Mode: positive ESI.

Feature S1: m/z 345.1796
345.1794 <100> <C19H25N2O4+ (precursor)> / 289.1184 <16> <C15H17N2O4+ (loss of C4H8)> / 163.0722 <14> <C5H11N2O4+> / 318.0979 <4> / 233.0545 <3> <C11H9N2O4+> / 253.0124 <3> / 290.1193 <2> / 301.0517 <2> / 341.0956 <2> / 316.9509 <2> / 164.0739 <2> / 222.1474 <2> <C13H20NO2+> / 328.2967 <2> / 258.8639 <2> / 326.9861 <2> / 343.1359 <2> / 165.0885 <2> / 310.2469 <2> / 162.9349 <2>
Annotation: Likely formula C19H24N2O4 ([M+H]+, ion C19H25N2O4+). This scan alone may not settle the call. Estimated probability 0.73. tR 264 s.

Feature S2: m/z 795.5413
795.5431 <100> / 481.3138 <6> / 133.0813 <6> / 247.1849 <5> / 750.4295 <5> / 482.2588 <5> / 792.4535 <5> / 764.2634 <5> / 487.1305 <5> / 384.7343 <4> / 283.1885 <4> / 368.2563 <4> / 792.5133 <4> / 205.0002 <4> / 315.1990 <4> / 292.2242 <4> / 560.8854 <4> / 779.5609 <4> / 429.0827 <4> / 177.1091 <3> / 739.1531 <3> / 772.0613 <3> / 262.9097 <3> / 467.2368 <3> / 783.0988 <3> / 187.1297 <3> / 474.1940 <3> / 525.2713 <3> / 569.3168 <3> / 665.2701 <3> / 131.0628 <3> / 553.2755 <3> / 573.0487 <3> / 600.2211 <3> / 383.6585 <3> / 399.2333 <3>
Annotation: Best ion formula, uncertain: C39H80NaO14+. This ion alone may not settle the call. tR 266 s.

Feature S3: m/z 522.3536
184.0706 <100> <C5H15NO4P+> / 339.2905 <82> / 104.1014 <23> / 407.2123 <16> / 519.3080 <15> / 519.8250 <15> / 340.2904 <14> / 149.0650 <13> / 165.0889 <13> <C10H13O2+> / 520.3536 <13> / 441.0243 <12> / 83.0763 <11> / 338.2710 <11> / 254.1420 <10> / 89.0537 <10> / 265.2513 <10> <C18H33O+> / 307.1562 <10> / 232.9272 <9> / 391.1824 <9> / 466.2458 <9> / 477.0769 <9> / 237.1408 <9> / 321.2150 <9> <C16H34O4P+> / 434.2220 <9> / 481.2788 <9> / 210.1180 <8> / 239.0567 <8> / 258.1082 <8> <C8H21NO6P+> / 301.2472 <8> / 476.8512 <8> / 168.1023 <8> <C9H14NO2+> / 449.1828 <8> / 463.2101 <8> / 135.1086 <8> / 205.1167 <8> / 505.3264 <8> <C26H50O7P+ (loss of NH3)>
Annotation: The ion is C26H53NO7P+. This scan alone may not settle the call. Estimated probability 0.96. tR 267 s.

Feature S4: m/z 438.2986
438.2985 <100> <C21H45NO6P+ (precursor)> / 266.2816 <24> <C18H36N+> / 420.2859 <14> <C21H43NO5P+ (loss of H2O)> / 284.2934 <13> <C18H38NO+> / 267.2864 <4> / 395.2554 <4> <C19H40O6P+ (loss of C2H5N)> / 198.0481 <3> / 155.0048 <3> / 364.2590 <2> <C18H39NO4P+ (loss of C3H6O2)> / 285.3003 <2> / 421.2963 <2> / 142.0251 <2> <C2H9NO4P+> / 397.2735 <2> <C19H42O6P+ (loss of C2H3N)> / 409.6945 <1> / 188.0997 <1>
Annotation: Probably LPE O-16:1, C21H44NO6P, as [M+H]+. Estimated probability 0.88. tR 267 s.

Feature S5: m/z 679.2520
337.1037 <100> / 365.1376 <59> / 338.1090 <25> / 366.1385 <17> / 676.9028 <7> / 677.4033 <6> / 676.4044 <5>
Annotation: Best ion formula, uncertain: C38H40NaO10+. This ion alone may not settle the call. Estimated probability 0.57. tR 270 s.

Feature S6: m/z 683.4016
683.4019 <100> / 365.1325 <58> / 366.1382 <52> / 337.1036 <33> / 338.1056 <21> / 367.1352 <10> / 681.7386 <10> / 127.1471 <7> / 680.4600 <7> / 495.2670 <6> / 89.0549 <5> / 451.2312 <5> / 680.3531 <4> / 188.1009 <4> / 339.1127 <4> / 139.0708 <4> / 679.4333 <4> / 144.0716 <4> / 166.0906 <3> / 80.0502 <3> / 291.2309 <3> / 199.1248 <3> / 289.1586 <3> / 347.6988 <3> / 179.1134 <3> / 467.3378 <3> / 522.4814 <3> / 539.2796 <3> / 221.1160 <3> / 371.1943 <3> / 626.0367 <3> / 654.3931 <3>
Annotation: By mass alone: 127.1471 C9H19+, 80.0502 C5H6N+. tR 271 s.

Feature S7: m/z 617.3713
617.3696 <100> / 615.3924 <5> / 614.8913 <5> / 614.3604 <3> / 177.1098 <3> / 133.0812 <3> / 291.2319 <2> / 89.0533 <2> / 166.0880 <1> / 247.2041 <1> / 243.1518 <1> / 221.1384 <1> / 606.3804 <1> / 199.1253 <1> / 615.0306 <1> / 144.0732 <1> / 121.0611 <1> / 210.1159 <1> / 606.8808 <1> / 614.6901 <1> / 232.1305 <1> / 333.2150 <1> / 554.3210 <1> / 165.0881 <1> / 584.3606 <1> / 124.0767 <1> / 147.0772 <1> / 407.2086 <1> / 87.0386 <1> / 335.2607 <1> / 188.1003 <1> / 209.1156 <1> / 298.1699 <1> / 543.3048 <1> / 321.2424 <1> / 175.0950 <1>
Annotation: Best ion formula, uncertain: C28H57O14+. This scan alone may not settle the call. tR 278 s.

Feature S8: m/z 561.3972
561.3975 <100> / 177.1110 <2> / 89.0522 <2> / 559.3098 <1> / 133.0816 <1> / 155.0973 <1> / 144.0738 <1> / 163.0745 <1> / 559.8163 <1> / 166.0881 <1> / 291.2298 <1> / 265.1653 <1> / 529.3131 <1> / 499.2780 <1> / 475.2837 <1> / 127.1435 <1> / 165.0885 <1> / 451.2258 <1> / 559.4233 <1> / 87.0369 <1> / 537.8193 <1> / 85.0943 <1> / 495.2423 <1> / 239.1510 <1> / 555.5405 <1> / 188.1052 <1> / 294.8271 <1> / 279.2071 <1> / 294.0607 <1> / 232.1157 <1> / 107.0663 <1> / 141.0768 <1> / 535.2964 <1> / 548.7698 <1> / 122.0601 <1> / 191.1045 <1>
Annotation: Best ion formula, uncertain: C28H58NaO9+. This scan alone may not settle the call. tR 281 s.

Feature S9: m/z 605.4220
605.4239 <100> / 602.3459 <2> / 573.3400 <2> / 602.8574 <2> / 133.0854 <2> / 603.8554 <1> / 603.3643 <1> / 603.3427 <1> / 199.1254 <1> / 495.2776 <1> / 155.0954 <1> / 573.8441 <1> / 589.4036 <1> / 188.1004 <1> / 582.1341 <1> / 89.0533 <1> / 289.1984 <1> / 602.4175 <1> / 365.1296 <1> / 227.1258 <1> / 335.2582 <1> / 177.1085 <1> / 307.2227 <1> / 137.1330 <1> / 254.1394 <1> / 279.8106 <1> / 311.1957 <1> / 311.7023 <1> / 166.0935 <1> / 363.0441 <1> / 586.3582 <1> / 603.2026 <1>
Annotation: Best ion formula, uncertain: C30H62NaO10+. tR 281 s.

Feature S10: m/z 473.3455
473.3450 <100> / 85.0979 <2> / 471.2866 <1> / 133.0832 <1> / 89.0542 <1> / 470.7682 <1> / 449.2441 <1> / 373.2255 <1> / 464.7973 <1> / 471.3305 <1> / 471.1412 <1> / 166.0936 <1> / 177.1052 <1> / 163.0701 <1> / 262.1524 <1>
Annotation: Best ion formula, uncertain: C26H49O7+. This scan alone may not settle the call. tR 283 s.

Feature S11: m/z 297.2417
183.1346 <100> / 251.2367 <80> <C17H31O+ (loss of CH2O2)> / 279.2312 <72> <C18H31O2+ (loss of H2O)> / 169.1561 <47> <C11H21O+> / 297.2420 <25> <C18H33O3+ (precursor)> / 184.1423 <25> / 153.1231 <20> / 280.2311 <17> / 252.2410 <13> / 141.1242 <12> / 109.0973 <9> / 202.1091 <8> / 261.2248 <8> / 95.0794 <8> / 155.1377 <7> / 233.2239 <7> <C17H29+ (loss of CH2O2 + H2O)> / 191.1384 <7> / 121.0920 <7> / 135.1150 <6> <C10H15+> / 153.1028 <6> / 286.6965 <5> / 181.1522 <5> / 151.1449 <5> / 173.1302 <5> / 81.0641 <5> / 90.9733 <4> / 160.0531 <4> / 253.1759 <4> / 237.2211 <4> <C16H29O+ (loss of C2H4O2)> / 116.0750 <4> / 173.1149 <4> <C9H17O3+> / 259.0829 <4>
Annotation: The ion is C18H33O3+. This scan alone may not settle the call. Estimated probability 0.93. tR 283 s.

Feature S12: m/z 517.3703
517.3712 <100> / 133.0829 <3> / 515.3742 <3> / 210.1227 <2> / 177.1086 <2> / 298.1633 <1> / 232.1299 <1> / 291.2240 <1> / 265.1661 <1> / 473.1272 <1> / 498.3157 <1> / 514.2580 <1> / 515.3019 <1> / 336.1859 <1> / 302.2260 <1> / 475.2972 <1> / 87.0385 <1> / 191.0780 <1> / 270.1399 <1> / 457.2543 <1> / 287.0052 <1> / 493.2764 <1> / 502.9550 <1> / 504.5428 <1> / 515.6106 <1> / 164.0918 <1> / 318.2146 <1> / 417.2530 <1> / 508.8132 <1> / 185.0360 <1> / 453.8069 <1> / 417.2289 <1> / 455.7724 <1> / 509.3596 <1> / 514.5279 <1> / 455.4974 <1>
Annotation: Best ion formula, uncertain: C26H54NaO8+. This scan alone may not settle the call. tR 283 s.

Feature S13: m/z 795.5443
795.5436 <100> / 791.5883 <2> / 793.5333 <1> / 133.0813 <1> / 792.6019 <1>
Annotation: Best ion formula, uncertain: C39H80NaO14+. This ion alone may not settle the call. tR 287 s.

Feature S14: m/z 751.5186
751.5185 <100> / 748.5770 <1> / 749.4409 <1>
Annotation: The ion is C37H76NaO13+. This ion alone may not settle the call. tR 288 s.

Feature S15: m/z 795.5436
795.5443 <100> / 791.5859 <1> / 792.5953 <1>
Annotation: Best ion formula, uncertain: C39H80NaO14+. This ion alone may not settle the call. tR 289 s.

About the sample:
Organism: Homo sapiens
Instrument: maXis
Study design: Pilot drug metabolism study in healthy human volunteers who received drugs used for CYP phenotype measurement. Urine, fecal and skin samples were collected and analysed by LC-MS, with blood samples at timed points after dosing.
Clinical group: healthy
Material: feces
Title: DrugMetabolism
MassIVE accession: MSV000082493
